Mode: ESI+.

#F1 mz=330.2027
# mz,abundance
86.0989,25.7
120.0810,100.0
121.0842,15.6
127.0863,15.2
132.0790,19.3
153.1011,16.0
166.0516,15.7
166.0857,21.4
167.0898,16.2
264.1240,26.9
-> Low-mass fragments fit 127.0863 C6H11N2O+, 120.0810 C8H10N+. Possible markers: 120.0810 (phenylalanine immonium). Retention 0.5 min.

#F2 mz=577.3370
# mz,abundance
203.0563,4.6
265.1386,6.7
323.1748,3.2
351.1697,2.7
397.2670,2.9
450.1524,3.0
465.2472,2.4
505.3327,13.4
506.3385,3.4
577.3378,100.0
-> No confident match or formula. Retention 5.3 min.

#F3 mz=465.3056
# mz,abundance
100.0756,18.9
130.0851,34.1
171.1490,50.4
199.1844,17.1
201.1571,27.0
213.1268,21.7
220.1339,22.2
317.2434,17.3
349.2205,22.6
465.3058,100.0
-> Low-mass fragments fit 171.1490 C9H19N2O+, 100.0756 C5H10NO+. Retention 2.4 min.

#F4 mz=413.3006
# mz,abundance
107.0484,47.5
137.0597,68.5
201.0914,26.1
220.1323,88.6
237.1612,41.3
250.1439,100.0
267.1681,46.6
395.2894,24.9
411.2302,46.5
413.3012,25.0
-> Tentative composition C22H41N2O5+. This ion alone may not settle the call. Retention 3.6 min.

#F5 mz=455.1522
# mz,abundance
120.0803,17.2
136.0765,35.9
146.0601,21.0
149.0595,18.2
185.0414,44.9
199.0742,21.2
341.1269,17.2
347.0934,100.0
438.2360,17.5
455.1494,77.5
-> Low-mass fragments fit 120.0803 C8H10N+. Possible markers: 120.0803 (phenylalanine immonium). Retention 2.5 min.

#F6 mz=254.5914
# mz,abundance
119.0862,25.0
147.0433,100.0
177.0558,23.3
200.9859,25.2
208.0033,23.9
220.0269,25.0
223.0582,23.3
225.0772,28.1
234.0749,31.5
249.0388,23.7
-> No annotation. Retention 4.0 min.

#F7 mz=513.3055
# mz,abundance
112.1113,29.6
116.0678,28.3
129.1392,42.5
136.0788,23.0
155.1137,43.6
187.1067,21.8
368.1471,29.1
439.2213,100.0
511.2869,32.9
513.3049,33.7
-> Low-mass fragments fit 129.1392 C7H17N2+, 112.1113 C7H14N+. Retention 2.2 min.

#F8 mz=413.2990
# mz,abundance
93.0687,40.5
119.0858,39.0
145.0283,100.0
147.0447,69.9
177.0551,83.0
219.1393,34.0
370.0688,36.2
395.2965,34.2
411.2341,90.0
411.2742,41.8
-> Low-mass fragments fit 119.0858 C9H11+. Retention 4.2 min.

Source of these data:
Organism: Mus musculus
Acquired on: maXis
This injection: treatment stage: Treatment; method: C18 reverse phase, positive ESI LC-MS/MS; treatment: drinking water only (control); material: feces; time: day of treatment: d6
MassIVE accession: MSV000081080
